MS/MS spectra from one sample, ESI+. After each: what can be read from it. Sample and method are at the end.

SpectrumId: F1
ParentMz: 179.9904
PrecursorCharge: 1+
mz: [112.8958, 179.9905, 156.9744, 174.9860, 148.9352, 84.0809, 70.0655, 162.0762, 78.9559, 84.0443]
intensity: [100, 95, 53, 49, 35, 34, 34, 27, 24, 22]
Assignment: Reads as inorganic or metal-containing ion. A better scan would help confirm this. Estimated probability 0.78. RT 14 s.

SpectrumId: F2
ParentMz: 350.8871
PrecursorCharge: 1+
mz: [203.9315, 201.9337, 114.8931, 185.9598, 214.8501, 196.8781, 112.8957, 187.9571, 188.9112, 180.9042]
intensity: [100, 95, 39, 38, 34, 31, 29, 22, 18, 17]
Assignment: Reads as inorganic or metal-containing ion. Estimated probability 0.80. RT 14 s.

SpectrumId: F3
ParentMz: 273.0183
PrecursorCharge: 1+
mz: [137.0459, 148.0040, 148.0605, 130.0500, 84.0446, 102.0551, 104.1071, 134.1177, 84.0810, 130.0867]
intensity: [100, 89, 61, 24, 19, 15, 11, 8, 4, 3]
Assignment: Ion formula probably C4H14N2NaO6S2+. Another ion of the same compound would help confirm this. RT 18 s.

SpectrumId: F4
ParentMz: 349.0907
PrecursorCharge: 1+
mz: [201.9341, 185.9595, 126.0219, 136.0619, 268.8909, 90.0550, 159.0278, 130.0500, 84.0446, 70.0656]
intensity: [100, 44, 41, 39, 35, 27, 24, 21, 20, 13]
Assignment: Small ions: 136.0619 C5H6N5+, 130.0500 C5H8NO3+, 90.0550 C3H8NO2+, 84.0446 C4H6NO+, 70.0656 C4H8N+. Commonly read as 136.0619 (protonated adenine), 84.0446 (glutamate or glutamine fragment), though other structures fit. RT 20 s.

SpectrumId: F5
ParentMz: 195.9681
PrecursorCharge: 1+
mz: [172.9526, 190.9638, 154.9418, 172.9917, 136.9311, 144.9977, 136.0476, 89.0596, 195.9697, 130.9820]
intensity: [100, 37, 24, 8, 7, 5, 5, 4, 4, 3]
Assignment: Reads as inorganic or metal-containing ion. Estimated probability 0.80. RT 27 s.

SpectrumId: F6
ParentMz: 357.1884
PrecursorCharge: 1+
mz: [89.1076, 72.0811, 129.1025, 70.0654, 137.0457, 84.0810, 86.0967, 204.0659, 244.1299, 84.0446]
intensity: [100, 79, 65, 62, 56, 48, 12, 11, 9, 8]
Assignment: Small ions: 137.0457 C5H5N4O+, 129.1025 C6H13N2O+, 89.1076 C4H13N2+, 86.0967 C5H12N+, 84.0810 C5H10N+, 84.0446 C4H6NO+, 72.0811 C4H10N+, 70.0654 C4H8N+. Commonly read as 84.0810 (lysine or pipecolate immonium), 70.0654 (proline immonium), though other structures fit. Candidate ion formulas, none certain: C14H25N6O5+ (score 0.42, explains 91%). RT 28 s.

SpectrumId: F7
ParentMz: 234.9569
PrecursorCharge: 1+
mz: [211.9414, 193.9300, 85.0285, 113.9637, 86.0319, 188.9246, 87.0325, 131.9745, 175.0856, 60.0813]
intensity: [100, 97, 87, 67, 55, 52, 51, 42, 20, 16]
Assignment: Reads as inorganic or metal-containing ion. A better scan would help confirm this. Estimated probability 0.78. RT 39 s.

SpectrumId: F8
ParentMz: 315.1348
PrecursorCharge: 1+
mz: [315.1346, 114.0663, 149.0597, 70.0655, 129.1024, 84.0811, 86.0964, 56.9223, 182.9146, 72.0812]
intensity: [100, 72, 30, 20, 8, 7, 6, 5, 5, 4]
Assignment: Small ions: 129.1024 C6H13N2O+, 114.0663 C4H8N3O+, 86.0964 C5H12N+, 84.0811 C5H10N+, 72.0812 C4H10N+, 70.0655 C4H8N+. Commonly read as 70.0655 (proline immonium), though other structures fit. RT 130 s.

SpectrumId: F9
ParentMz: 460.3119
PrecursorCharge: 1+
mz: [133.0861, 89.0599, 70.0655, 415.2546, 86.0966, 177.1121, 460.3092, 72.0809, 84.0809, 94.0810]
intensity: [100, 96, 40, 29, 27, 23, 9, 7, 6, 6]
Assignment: Ion formula probably C20H46NO10+. Class: Organooxygen compounds. Estimated probability 0.88. RT 158 s.
Assigned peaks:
m/z 89.0599 C4H9O2+
m/z 133.0861 C6H13O3+
m/z 177.1121 C8H17O4+
m/z 415.2546 C18H39O10+ (loss of C2H7N)
m/z 460.3092 C20H46NO10+ (precursor)

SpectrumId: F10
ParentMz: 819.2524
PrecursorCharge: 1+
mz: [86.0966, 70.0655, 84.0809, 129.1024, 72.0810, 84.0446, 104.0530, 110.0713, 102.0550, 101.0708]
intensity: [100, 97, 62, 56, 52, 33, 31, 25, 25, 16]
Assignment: Small ions: 129.1024 C6H13N2O+, 110.0713 C5H8N3+, 102.0550 C4H8NO2+, 101.0708 C4H9N2O+, 86.0966 C5H12N+, 84.0809 C5H10N+, 84.0446 C4H6NO+, 72.0810 C4H10N+, 70.0655 C4H8N+. Commonly read as 110.0713 (histidine immonium), 86.0966 (leucine or isoleucine immonium), 84.0809 (lysine or pipecolate immonium), though other structures fit. RT 220 s.

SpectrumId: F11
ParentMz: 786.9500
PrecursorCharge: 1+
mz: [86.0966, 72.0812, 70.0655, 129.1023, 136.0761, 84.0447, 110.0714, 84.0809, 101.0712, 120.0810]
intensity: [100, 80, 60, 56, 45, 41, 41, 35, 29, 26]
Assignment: Small ions: 136.0761 C8H10NO+, 129.1023 C6H13N2O+, 120.0810 C8H10N+, 110.0714 C5H8N3+, 101.0712 C4H9N2O+, 86.0966 C5H12N+, 84.0809 C5H10N+, 84.0447 C4H6NO+, 72.0812 C4H10N+, 70.0655 C4H8N+. Commonly read as 136.0761 (tyrosine immonium), 120.0810 (phenylalanine immonium), 110.0714 (histidine immonium), though other structures fit. RT 234 s.

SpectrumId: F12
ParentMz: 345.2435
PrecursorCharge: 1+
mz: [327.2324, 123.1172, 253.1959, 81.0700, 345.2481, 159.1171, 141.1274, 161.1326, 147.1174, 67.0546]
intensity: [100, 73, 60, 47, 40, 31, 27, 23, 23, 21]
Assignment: Ion formula probably C22H33O3+. A better scan would help confirm this. Estimated probability 0.88. RT 239 s.
Assigned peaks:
m/z 67.0546 C5H7+
m/z 81.0700 C6H9+
m/z 123.1172 C9H15+
m/z 141.1274 C9H17O+
m/z 147.1174 C11H15+
m/z 159.1171 C12H15+
m/z 161.1326 C12H17+
m/z 253.1959 C19H25+ (loss of C3H8O3)
m/z 327.2324 C22H31O2+ (loss of H2O)

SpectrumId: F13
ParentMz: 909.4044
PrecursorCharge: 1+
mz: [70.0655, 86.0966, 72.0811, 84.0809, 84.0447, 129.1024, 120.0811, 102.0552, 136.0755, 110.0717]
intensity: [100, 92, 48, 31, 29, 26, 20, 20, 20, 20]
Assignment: Small ions: 136.0755 C8H10NO+, 129.1024 C6H13N2O+, 120.0811 C8H10N+, 110.0717 C5H8N3+, 102.0552 C4H8NO2+, 86.0966 C5H12N+, 84.0809 C5H10N+, 84.0447 C4H6NO+, 72.0811 C4H10N+, 70.0655 C4H8N+. Commonly read as 136.0755 (tyrosine immonium), 120.0811 (phenylalanine immonium), 110.0717 (histidine immonium), though other structures fit. RT 250 s.

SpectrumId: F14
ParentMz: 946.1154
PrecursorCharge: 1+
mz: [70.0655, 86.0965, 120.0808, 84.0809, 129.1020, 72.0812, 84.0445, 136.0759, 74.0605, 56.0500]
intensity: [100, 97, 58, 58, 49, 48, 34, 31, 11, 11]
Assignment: Small ions: 136.0759 C8H10NO+, 129.1020 C6H13N2O+, 120.0808 C8H10N+, 86.0965 C5H12N+, 84.0809 C5H10N+, 84.0445 C4H6NO+, 74.0605 C3H8NO+, 72.0812 C4H10N+, 70.0655 C4H8N+, 56.0500 C3H6N+. Commonly read as 136.0759 (tyrosine immonium), 120.0808 (phenylalanine immonium), 86.0965 (leucine or isoleucine immonium), though other structures fit. RT 252 s.

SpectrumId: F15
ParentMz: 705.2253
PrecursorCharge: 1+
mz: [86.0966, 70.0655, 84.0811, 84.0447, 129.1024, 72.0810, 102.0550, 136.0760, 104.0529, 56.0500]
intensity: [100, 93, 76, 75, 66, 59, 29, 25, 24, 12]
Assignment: Small ions: 136.0760 C8H10NO+, 129.1024 C6H13N2O+, 102.0550 C4H8NO2+, 86.0966 C5H12N+, 84.0811 C5H10N+, 84.0447 C4H6NO+, 72.0810 C4H10N+, 70.0655 C4H8N+, 56.0500 C3H6N+. Commonly read as 136.0760 (tyrosine immonium), 86.0966 (leucine or isoleucine immonium), 84.0811 (lysine or pipecolate immonium), though other structures fit. RT 255 s.
